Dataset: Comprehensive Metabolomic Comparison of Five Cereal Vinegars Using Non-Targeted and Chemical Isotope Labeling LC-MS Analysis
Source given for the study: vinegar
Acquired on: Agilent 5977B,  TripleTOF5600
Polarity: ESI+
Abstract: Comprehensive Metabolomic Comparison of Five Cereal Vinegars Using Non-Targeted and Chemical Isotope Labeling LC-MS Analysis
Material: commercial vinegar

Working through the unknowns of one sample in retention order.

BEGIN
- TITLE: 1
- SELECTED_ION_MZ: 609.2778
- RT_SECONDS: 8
609.2822 [100] "precursor"
195.0660 [17] "C10H11O4+"
448.1921 [17] "C30H26NO3+"
397.2092 [11] "C20H31NO7+•"
174.0918 [8] "C11H12NO+"
365.1894 [4] "C27H25O+"
336.1539 [4]
200.0974 [3]
397.2253 [2]
159.0732 [2]
END
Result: Tentatively Reserpine, COC(=O)C1C2CC3c4[nH]c5cc(OC)ccc5c4CCN3CC2CC(OC(=O)c2cc(OC)c(OC)c(OC)c2)C1OC (C33H40N2O9, [M+H]+).
Possible structures for C33H40N2O9 [M+H]+ (probability): Reserpine, COC(=O)C1C2CC3c4[nH]c5cc(OC)ccc5c4CCN3CC2CC(OC(=O)c2cc(OC)c(OC)c(OC)c2)C1OC, p=68%; Methoserpidine, COC(=O)C1C2CC3c4[nH]c5ccc(OC)cc5c4CCN3CC2CC(OC(=O)c2cc(OC)c(OC)c(OC)c2)C1OC, p=7%; other, p=25%

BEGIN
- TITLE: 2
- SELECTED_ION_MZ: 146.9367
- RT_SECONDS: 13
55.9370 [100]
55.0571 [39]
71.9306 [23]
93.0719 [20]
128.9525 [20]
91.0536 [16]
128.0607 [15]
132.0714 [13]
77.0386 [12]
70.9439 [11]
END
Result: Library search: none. Formula: undetermined.

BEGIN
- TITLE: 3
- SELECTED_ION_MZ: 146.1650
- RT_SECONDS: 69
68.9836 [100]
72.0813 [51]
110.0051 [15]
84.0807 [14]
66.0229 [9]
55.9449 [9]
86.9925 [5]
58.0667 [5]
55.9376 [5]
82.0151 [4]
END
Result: Composition C7H20N3+; not identified further. Some main peaks are unassigned, so the spectrum may be mixed.

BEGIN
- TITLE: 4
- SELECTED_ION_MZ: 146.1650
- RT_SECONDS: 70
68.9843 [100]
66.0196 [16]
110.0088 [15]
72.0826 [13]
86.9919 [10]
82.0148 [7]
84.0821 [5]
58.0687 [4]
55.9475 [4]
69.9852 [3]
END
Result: Ion formula probably C7H20N3+. This spectrum alone may not be enough to confirm it. Some main peaks are unassigned, so the spectrum may be mixed.

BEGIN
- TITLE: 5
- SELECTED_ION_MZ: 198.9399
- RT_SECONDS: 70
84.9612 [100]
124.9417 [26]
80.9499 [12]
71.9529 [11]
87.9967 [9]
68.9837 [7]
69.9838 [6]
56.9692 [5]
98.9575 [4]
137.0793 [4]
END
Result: Reads as inorganic or metal-containing ion.

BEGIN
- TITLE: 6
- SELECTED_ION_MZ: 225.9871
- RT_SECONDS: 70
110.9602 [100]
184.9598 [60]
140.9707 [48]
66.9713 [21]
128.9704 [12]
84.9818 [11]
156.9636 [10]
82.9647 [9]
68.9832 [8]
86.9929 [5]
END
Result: Reads as inorganic or metal-containing ion.

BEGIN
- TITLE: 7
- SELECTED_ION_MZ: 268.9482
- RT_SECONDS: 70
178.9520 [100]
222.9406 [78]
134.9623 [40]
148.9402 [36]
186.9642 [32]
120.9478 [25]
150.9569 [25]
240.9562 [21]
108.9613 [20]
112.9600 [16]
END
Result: Reads as inorganic or metal-containing ion.

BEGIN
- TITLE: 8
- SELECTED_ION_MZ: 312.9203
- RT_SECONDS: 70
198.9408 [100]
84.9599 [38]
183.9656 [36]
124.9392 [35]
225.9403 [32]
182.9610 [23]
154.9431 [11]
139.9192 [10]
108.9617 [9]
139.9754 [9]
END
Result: Reads as inorganic or metal-containing ion.

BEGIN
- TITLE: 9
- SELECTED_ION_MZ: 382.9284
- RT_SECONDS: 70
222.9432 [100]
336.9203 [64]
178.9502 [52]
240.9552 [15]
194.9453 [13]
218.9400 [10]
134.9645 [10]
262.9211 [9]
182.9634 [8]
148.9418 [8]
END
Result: Reads as inorganic or metal-containing ion.

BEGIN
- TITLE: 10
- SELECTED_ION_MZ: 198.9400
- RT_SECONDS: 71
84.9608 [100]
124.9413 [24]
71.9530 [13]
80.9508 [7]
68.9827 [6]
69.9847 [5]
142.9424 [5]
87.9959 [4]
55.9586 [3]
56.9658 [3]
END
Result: Reads as inorganic or metal-containing ion.

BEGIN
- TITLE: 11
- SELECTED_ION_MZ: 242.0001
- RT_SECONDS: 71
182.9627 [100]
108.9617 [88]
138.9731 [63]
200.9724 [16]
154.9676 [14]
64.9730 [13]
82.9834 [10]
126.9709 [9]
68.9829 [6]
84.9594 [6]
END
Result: Reads as inorganic or metal-containing ion.

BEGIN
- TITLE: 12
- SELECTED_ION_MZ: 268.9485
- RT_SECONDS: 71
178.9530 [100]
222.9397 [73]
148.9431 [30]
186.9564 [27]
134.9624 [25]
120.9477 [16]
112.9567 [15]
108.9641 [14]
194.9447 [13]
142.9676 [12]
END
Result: Reads as inorganic or metal-containing ion.

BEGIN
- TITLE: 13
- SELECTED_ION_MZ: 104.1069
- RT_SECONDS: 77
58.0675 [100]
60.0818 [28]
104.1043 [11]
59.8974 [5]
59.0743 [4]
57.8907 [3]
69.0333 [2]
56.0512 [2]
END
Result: Ion formula probably C5H14NO+. This spectrum alone may not be enough to confirm it. Some main peaks are unassigned, so the spectrum may be mixed.

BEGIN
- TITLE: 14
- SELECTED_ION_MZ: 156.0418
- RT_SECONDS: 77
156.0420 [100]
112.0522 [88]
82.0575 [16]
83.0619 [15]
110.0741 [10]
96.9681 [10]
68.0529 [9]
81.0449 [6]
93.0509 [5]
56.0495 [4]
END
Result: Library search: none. Ranked ion formulas (unconfirmed): C3H11NO4P+ (41% of fragment height). Mass differences fit CO2 to 112.0522, C3H9N to 96.9681. By mass alone: 81.0449 C4H5N2+.

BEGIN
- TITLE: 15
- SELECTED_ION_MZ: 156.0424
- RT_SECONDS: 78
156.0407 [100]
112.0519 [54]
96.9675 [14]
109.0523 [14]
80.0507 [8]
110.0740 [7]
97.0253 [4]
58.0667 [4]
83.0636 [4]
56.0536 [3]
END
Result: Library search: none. Formula: undetermined. Mass differences fit CO2 to 112.0519. By mass alone: 80.0507 C5H6N+.

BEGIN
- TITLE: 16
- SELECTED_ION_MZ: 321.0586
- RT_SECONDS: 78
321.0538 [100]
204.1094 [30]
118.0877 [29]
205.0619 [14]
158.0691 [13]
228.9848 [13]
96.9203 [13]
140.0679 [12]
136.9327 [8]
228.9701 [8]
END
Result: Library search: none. Formula: undetermined.

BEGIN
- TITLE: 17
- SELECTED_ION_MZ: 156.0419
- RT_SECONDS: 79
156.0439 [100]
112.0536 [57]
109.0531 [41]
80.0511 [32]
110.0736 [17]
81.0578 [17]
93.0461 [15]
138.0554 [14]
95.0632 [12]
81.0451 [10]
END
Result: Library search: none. Formula: undetermined. Mass differences fit CO2 to 112.0536. By mass alone: 81.0451 C4H5N2+.

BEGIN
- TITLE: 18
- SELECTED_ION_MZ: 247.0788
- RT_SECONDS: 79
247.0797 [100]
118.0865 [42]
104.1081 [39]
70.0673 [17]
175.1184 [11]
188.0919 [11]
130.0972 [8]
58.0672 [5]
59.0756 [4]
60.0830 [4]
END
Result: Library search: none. Formula: undetermined.

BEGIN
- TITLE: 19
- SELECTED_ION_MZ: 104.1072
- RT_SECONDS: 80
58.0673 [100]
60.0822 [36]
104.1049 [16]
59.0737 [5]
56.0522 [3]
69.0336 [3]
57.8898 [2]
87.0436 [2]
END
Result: Ion formula probably C5H14NO+. This spectrum alone may not be enough to confirm it. Some main peaks are unassigned, so the spectrum may be mixed.

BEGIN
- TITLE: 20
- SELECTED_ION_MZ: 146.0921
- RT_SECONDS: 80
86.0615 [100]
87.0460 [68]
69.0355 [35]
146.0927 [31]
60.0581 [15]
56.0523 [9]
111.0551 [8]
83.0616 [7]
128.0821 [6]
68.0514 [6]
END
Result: Ion formula probably C5H12N3O2+. This spectrum alone may not be enough to confirm it.

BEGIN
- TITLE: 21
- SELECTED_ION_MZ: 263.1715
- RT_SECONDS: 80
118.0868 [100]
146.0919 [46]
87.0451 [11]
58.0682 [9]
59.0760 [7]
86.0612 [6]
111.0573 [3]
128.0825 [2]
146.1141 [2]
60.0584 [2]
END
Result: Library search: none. Ranked ion formulas (unconfirmed): C10H23N4O4+ (70% of fragment height). By mass alone: 146.0919 C5H12N3O2+, 118.0868 C5H12NO2+, 86.0612 C4H8NO+.

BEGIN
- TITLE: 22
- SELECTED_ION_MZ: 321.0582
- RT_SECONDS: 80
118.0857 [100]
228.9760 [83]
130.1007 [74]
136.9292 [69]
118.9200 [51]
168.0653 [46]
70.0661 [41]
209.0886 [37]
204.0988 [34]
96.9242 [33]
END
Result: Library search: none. Formula: undetermined. By mass alone: 118.0857 C5H12NO2+, 70.0661 C4H8N+. Commonly read as 70.0661 (proline immonium), though other structures fit.

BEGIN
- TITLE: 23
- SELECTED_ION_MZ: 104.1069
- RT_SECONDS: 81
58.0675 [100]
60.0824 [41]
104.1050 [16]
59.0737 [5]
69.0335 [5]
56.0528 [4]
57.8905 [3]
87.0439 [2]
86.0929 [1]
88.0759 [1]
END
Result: Ion formula probably C5H14NO+. This spectrum alone may not be enough to confirm it. Some main peaks are unassigned, so the spectrum may be mixed.

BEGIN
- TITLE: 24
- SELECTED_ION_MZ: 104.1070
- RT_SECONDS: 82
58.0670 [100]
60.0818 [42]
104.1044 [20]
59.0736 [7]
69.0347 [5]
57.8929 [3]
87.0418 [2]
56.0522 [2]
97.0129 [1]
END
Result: Ion formula probably C5H14NO+. This spectrum alone may not be enough to confirm it. Some main peaks are unassigned, so the spectrum may be mixed.

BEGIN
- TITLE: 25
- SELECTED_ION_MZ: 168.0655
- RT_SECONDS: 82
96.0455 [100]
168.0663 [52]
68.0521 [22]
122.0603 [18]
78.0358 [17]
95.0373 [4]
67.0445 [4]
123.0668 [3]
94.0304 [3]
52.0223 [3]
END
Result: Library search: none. Ranked ion formulas (unconfirmed): C8H10NO3+ (39% of fragment height). If right, neutral C8H9NO3, [M+H]+. Assuming C8H10NO3+: fragment formulas: 122.0603 C7H8NO+, 96.0455 C5H6NO+. Mass differences fit CH2O2 to 122.0603.

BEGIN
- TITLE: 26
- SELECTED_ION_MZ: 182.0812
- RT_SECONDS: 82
96.0452 [100] "C5H6NO+ loss of C4H6O2"
87.0453 [36]
182.0800 [16] "precursor"
68.0517 [15]
78.0357 [10]
138.0557 [4] "C7H8NO2+ loss of C2H4O"
164.0717 [3]
152.0352 [3]
67.0437 [2]
167.0559 [2]
END
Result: [M+H]+ of C9H11NO3, probably Tyrosine, NC(Cc1ccc(O)cc1)C(=O)O. This scan alone may not settle the call.
Possible structures for C9H11NO3 [M+H]+ (probability): Tyrosine, NC(Cc1ccc(O)cc1)C(=O)O, p=84%; other, p=16%

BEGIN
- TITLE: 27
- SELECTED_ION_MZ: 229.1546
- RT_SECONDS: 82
229.1557 [100] "precursor"
142.0869 [81] "C7H12NO2+ loss of C4H9NO"
70.0671 [81]
96.0815 [13] "C6H10N+"
58.0679 [12]
114.0563 [7]
170.0824 [6] "C8H12NO3+ loss of C3H9N"
60.0832 [6]
124.0759 [5] "C7H10NO+"
68.0512 [5]
END
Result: Ion formula probably C11H21N2O3+. This spectrum alone may not be enough to confirm it.

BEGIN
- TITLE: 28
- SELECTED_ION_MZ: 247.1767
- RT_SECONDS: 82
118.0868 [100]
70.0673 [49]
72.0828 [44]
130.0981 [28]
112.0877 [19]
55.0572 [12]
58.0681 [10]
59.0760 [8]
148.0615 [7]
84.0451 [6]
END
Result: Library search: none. Formula: undetermined. By mass alone: 118.0868 C5H12NO2+, 84.0451 C4H6NO+.

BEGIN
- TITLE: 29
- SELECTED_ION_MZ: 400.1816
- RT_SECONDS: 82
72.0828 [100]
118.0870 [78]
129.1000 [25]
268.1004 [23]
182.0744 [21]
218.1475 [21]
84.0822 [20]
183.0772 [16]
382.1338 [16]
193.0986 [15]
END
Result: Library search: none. Formula: undetermined. By mass alone: 118.0870 C5H12NO2+.

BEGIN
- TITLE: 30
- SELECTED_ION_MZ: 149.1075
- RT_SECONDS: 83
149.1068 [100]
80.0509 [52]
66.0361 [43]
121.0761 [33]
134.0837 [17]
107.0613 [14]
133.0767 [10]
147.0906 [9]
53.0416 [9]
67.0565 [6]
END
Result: Likely formula C9H12N2 ([M+H]+, ion C9H13N2+).

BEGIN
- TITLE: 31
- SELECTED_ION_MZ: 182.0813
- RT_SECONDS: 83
96.0454 [100] "C5H6NO+ loss of C4H6O2"
87.0456 [33]
68.0514 [14]
182.0819 [14] "precursor"
78.0351 [10]
91.0568 [4]
136.0756 [2]
138.0549 [2]
164.0732 [2]
77.0405 [2]
END
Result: [M+H]+ of C9H11NO3, probably Tyrosine, NC(Cc1ccc(O)cc1)C(=O)O. This scan alone may not settle the call.
Possible structures for C9H11NO3 [M+H]+ (probability): Tyrosine, NC(Cc1ccc(O)cc1)C(=O)O, p=85%; other, p=15%

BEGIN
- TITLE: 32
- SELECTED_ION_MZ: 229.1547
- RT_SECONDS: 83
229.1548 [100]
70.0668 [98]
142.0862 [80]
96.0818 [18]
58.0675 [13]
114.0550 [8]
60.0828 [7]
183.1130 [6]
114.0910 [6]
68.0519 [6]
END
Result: Ion formula probably C11H21N2O3+. This spectrum alone may not be enough to confirm it.

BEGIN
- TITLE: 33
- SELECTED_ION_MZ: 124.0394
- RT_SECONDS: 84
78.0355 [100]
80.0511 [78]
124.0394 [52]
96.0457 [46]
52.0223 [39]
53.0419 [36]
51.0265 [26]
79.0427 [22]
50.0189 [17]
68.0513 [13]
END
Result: Ion formula probably C6H6NO2+. This spectrum alone may not be enough to confirm it.

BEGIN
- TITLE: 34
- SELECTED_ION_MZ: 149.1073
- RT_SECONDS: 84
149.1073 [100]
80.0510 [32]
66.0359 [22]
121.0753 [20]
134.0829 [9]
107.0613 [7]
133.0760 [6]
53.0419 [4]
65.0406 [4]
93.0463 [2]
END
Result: Ion formula probably C9H13N2+. This spectrum alone may not be enough to confirm it.
